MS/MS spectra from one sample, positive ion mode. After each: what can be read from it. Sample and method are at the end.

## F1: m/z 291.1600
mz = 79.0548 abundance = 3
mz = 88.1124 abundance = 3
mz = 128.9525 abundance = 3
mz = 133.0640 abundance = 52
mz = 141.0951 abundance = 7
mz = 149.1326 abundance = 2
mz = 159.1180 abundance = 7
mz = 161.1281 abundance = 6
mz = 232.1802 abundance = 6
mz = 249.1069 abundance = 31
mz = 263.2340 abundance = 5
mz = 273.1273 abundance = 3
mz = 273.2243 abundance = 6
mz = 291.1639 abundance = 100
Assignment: Precursor loses C5H8O4 to 159.1180. By mass alone: 159.1180 C12H15+, 88.1124 C5H14N+. Elutes at 76 s.

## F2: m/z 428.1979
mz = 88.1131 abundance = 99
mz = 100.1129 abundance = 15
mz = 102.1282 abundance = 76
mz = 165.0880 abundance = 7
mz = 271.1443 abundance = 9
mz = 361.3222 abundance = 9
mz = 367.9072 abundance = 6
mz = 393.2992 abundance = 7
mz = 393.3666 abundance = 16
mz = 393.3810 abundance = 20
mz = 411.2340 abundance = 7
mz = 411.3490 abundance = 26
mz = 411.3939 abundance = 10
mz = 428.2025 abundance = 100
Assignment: By mass alone: 102.1282 C6H16N+, 100.1129 C6H14N+, 88.1131 C5H14N+. Elutes at 218 s.

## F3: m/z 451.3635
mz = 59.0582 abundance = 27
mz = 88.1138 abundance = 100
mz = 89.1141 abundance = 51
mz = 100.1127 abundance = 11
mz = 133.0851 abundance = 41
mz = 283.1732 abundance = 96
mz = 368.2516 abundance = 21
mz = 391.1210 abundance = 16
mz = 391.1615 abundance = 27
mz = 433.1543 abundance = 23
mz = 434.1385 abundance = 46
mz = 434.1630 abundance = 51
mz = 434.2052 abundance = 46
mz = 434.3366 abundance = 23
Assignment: Ion formula probably C24H51O7+. This ion alone may not settle the call. Elutes at 101 s.

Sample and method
Sample origin: Homo sapiens
Treatment: peak exercise
Method: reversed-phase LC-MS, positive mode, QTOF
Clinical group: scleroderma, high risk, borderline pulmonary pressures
Material: plasma
Title: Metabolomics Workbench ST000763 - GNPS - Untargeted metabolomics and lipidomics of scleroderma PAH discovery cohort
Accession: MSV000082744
